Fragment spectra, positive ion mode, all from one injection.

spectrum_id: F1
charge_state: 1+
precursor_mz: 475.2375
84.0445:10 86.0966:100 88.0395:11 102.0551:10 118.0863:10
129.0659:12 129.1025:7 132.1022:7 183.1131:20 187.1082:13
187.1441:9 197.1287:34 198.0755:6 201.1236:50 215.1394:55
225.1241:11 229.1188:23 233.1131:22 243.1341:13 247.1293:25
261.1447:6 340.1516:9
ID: C20H35N4O9+; most likely C20H34N4O9 as [M+H]+. No structure assigned. Likely class: Polypeptides. A better scan would help confirm this. Estimated probability 0.85. tR 2.1 min.

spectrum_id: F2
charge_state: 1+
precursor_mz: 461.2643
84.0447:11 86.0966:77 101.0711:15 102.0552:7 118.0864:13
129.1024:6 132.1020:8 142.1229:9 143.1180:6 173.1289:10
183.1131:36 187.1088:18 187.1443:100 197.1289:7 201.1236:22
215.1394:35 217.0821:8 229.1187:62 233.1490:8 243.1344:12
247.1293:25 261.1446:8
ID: Fragments with one fitting formula: 142.1229 C8H16NO+, 129.1024 C6H13N2O+, 118.0864 C5H12NO2+, 102.0552 C4H8NO2+, 101.0711 C4H9N2O+, 86.0966 C5H12N+, 84.0447 C4H6NO+. Often a marker: 86.0966 (leucine or isoleucine immonium); isomers are possible. Tentative formulas, best first: C25H37N2O6+ (100% of fragment height). If right, neutral C25H36N2O6, [M+H]+. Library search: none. tR 2.1 min.

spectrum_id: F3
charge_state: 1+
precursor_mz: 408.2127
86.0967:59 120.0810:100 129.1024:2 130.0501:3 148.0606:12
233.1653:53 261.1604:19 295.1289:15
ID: C20H30N3O6+; most likely C20H29N3O6 as [M+H]+. No structure assigned. Likely class: Polypeptides. Estimated probability 1.00. tR 2.1 min.
Ranked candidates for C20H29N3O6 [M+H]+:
Leu-Phe-Glu, CC(C)CC(N)C(=O)NC(Cc1ccccc1)C(=O)NC(CCC(=O)O)C(=O)O 0.28
Ile-Phe-Glu, CCC(C)C(N)C(=O)NC(Cc1ccccc1)C(=O)NC(CCC(=O)O)C(=O)O 0.17
something else 0.55

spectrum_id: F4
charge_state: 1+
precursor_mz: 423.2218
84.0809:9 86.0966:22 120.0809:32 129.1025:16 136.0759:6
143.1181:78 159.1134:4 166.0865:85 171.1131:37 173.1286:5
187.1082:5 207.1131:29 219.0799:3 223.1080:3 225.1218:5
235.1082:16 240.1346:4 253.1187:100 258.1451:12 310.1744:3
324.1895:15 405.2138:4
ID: C20H31N4O6+; most likely C20H30N4O6 as [M+H]+. No structure assigned. Likely class: Polypeptides. A better scan would help confirm this. Estimated probability 0.90. tR 2.3 min.
Ranked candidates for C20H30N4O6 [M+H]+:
CC(C)CC(NC(=O)CN)C(=O)NC(CO)C(=O)NC(Cc1ccccc1)C(=O)O (in silico) 0.10
CCC(C)C(NC(=O)CN)C(=O)NC(CO)C(=O)NC(Cc1ccccc1)C(=O)O (in silico) 0.05
something else 0.85

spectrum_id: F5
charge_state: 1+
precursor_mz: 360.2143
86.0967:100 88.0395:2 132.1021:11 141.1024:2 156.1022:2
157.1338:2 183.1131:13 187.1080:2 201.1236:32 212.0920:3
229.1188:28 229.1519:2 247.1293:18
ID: [M+H]+ of C16H29N3O6; a weak lead is Leu-Asp-Ile, CCC(C)C(NC(=O)C(CC(=O)O)NC(=O)C(N)CC(C)C)C(=O)O or something close to it. Estimated probability 0.51. tR 2.3 min.
Ranked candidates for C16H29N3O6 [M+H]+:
Ile-Asp-Ile, CCC(C)C(N)C(=O)NC(CC(=O)O)C(=O)NC(C(=O)O)C(C)CC 0.13
Leu-Asp-Ile, CCC(C)C(NC(=O)C(CC(=O)O)NC(=O)C(N)CC(C)C)C(=O)O 0.08
Ile-Asp-Leu, CCC(C)C(N)C(=O)NC(CC(=O)O)C(=O)NC(CC(C)C)C(=O)O 0.06
Leu-Asp-Leu, CC(C)CC(N)C(=O)NC(CC(=O)O)C(=O)NC(CC(C)C)C(=O)O 0.06
something else 0.67

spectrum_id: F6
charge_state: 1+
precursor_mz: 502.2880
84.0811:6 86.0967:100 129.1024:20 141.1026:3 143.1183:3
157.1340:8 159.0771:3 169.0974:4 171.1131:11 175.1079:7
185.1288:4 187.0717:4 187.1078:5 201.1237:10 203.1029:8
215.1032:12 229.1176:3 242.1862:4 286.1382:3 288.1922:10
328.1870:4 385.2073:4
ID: Tentative composition C22H40N5O8+. This ion alone may not settle the call. Estimated probability 0.66. tR 2.3 min.

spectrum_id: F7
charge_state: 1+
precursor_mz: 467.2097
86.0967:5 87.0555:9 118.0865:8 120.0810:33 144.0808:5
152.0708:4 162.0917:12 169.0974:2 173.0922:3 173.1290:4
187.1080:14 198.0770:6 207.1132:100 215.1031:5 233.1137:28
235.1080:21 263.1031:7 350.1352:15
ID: Fragments with one fitting formula: 120.0810 C8H10N+, 118.0865 C5H12NO2+, 87.0555 C3H7N2O+, 86.0967 C5H12N+. Often a marker: 120.0810 (phenylalanine immonium); isomers are possible. Tentative formulas, best first: C16H31N6O10+ (100% of fragment height). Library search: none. tR 2.3 min.

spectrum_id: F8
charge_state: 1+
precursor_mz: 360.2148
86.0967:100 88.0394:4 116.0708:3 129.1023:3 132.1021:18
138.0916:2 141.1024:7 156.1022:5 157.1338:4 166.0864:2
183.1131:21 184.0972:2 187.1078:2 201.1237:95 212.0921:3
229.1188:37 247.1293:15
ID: [M+H]+ of C16H29N3O6; a weak lead is Leu-Asp-Ile, CCC(C)C(NC(=O)C(CC(=O)O)NC(=O)C(N)CC(C)C)C(=O)O or something close to it. Estimated probability 0.51. tR 2.4 min.
Ranked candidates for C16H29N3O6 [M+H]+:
Ile-Asp-Ile, CCC(C)C(N)C(=O)NC(CC(=O)O)C(=O)NC(C(=O)O)C(C)CC 0.13
Leu-Asp-Ile, CCC(C)C(NC(=O)C(CC(=O)O)NC(=O)C(N)CC(C)C)C(=O)O 0.08
Ile-Asp-Leu, CCC(C)C(N)C(=O)NC(CC(=O)O)C(=O)NC(CC(C)C)C(=O)O 0.06
Leu-Asp-Leu, CC(C)CC(N)C(=O)NC(CC(=O)O)C(=O)NC(CC(C)C)C(=O)O 0.06
something else 0.67

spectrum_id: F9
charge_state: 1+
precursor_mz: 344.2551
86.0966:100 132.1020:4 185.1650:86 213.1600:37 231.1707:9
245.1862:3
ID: [M+H]+ of C17H33N3O4; a weak lead is Val-Leu-Ile, CCC(C)C(NC(=O)C(CC(C)C)NC(=O)C(N)C(C)C)C(=O)O or something close to it. Likely class: Polypeptides. Estimated probability 0.51. tR 2.5 min.

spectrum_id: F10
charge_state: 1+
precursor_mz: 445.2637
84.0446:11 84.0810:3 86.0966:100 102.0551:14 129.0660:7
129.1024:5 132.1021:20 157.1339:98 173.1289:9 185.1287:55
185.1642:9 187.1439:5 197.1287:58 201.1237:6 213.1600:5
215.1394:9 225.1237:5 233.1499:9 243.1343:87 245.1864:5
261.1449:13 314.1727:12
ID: C20H37N4O7+; most likely C20H36N4O7 as [M+H]+. No structure assigned. A better scan would help confirm this. Estimated probability 0.79. tR 2.5 min.

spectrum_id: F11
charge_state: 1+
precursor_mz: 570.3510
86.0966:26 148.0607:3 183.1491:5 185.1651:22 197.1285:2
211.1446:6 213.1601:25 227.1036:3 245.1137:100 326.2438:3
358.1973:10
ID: Fragments with one fitting formula: 86.0966 C5H12N+. Often a marker: 86.0966 (leucine or isoleucine immonium); isomers are possible. Formula: undetermined. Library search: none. tR 2.5 min.

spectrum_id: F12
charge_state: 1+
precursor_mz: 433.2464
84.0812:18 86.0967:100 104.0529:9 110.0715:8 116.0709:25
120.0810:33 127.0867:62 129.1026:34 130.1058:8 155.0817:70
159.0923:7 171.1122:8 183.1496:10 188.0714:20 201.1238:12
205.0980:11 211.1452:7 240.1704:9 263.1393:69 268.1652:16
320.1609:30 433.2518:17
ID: C22H33N4O5+; most likely C22H32N4O5 as [M+H]+. No structure assigned. Likely class: Polypeptides. A better scan would help confirm this. Estimated probability 0.88. tR 2.7 min.

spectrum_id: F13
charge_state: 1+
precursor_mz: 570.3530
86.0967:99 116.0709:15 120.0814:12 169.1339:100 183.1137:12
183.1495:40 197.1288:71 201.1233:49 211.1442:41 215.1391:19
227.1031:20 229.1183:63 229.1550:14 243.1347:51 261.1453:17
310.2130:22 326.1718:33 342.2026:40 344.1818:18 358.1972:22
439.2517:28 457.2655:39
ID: Fragments with one fitting formula: 169.1339 C9H17N2O+, 120.0814 C8H10N+, 116.0709 C5H10NO2+, 86.0967 C5H12N+. Often a marker: 86.0967 (leucine or isoleucine immonium); isomers are possible. Formula: undetermined. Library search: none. tR 2.7 min.

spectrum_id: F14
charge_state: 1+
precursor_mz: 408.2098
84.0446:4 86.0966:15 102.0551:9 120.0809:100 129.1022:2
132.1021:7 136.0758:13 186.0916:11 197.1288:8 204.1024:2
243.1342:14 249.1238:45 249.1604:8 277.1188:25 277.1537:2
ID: Fragments with one fitting formula: 136.0758 C8H10NO+, 132.1021 C6H14NO2+, 120.0809 C8H10N+, 102.0551 C4H8NO2+, 86.0966 C5H12N+. Often a marker: 120.0809 (phenylalanine immonium); isomers are possible. Formula: undetermined. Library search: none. tR 2.7 min.

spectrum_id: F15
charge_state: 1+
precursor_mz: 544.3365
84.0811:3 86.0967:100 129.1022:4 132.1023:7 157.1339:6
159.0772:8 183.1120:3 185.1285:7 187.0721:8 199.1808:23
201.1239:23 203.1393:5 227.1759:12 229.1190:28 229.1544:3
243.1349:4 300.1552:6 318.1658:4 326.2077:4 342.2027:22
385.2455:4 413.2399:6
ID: C25H46N5O8+; most likely C25H45N5O8 as [M+H]+. No structure assigned. A better scan would help confirm this. Estimated probability 0.74. tR 2.7 min.

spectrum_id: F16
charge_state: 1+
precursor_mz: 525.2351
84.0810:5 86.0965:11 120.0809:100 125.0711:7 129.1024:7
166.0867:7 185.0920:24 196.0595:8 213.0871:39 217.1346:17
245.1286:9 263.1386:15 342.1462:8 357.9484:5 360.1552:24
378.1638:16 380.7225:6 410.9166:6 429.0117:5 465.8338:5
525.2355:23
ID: Tentative composition C27H33N4O7+. Estimated probability 0.51. tR 2.9 min.

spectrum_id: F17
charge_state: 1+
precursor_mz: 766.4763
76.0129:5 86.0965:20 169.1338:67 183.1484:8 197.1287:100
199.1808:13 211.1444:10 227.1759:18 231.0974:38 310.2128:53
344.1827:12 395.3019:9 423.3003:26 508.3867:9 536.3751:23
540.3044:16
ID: Fragments with one fitting formula: 169.1338 C9H17N2O+, 86.0965 C5H12N+. Often a marker: 86.0965 (leucine or isoleucine immonium); isomers are possible. Formula: undetermined. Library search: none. tR 2.9 min.

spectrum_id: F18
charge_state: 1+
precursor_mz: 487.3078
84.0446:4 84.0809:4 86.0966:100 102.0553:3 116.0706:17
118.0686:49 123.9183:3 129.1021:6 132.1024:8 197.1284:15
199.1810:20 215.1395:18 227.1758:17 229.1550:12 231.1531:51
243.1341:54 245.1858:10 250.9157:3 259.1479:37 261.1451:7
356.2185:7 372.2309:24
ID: Fragments with one fitting formula: 132.1024 C6H14NO2+, 116.0706 C5H10NO2+, 86.0966 C5H12N+. Often a marker: 86.0966 (leucine or isoleucine immonium); isomers are possible. Formula: undetermined. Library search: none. tR 3.0 min.

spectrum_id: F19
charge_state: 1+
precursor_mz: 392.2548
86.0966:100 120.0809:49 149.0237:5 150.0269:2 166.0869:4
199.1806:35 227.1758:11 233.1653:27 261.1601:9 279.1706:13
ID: [M+H]+ of C21H33N3O4; a weak lead is Leu-Ile-Phe, CCC(C)C(NC(=O)C(N)CC(C)C)C(=O)NC(Cc1ccccc1)C(=O)O or something close to it. Likely class: Polypeptides. Estimated probability 0.52. tR 3.0 min.
Ranked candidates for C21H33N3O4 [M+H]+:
Leu-Leu-Phe, CC(C)CC(N)C(=O)NC(CC(C)C)C(=O)NC(Cc1ccccc1)C(=O)O 0.14
Ile-Leu-Phe, CCC(C)C(N)C(=O)NC(CC(C)C)C(=O)NC(Cc1ccccc1)C(=O)O 0.05
Ile-Ile-Phe, CCC(C)C(N)C(=O)NC(C(=O)NC(Cc1ccccc1)C(=O)O)C(C)CC 0.04
Leu-Ile-Phe, CCC(C)C(NC(=O)C(N)CC(C)C)C(=O)NC(Cc1ccccc1)C(=O)O 0.03
something else 0.74

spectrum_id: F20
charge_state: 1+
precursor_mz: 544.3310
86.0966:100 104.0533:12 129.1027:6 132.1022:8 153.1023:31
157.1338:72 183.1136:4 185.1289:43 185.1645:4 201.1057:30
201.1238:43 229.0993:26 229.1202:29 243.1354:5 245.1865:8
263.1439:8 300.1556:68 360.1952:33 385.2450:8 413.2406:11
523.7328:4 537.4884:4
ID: Tentative composition C25H46N5O8+. A better scan would help confirm this. Estimated probability 0.69. tR 3.0 min.

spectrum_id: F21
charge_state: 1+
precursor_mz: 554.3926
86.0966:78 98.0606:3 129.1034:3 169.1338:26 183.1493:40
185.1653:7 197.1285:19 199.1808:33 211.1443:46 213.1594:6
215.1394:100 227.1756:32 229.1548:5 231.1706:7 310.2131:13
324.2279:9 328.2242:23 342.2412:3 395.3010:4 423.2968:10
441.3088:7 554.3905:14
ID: C28H52N5O6+; most likely C28H51N5O6 as [M+H]+. No structure assigned. Likely class: Polypeptides. Estimated probability 0.87. tR 3.1 min.

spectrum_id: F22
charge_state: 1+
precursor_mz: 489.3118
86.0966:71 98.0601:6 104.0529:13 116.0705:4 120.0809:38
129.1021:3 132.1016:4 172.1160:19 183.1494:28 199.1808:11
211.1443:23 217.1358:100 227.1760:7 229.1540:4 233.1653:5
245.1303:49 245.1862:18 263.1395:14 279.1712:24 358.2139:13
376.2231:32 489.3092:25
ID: Fragments with one fitting formula: 120.0809 C8H10N+, 86.0966 C5H12N+. Often a marker: 120.0809 (phenylalanine immonium), 86.0966 (leucine or isoleucine immonium); isomers are possible. Formula: undetermined. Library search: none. tR 3.2 min.

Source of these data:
Sample origin: Bacillus subtilis
Mass spectrometer: Q Exactive
Preparation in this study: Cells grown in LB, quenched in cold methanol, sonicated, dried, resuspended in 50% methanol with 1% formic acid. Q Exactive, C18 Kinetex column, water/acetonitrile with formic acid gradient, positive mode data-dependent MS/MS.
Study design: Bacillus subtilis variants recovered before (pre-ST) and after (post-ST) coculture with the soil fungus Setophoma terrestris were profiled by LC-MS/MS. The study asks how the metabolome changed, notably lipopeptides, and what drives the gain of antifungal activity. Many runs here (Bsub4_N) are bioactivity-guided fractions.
Project: Bacillus-Fungus interaction IV
Tags: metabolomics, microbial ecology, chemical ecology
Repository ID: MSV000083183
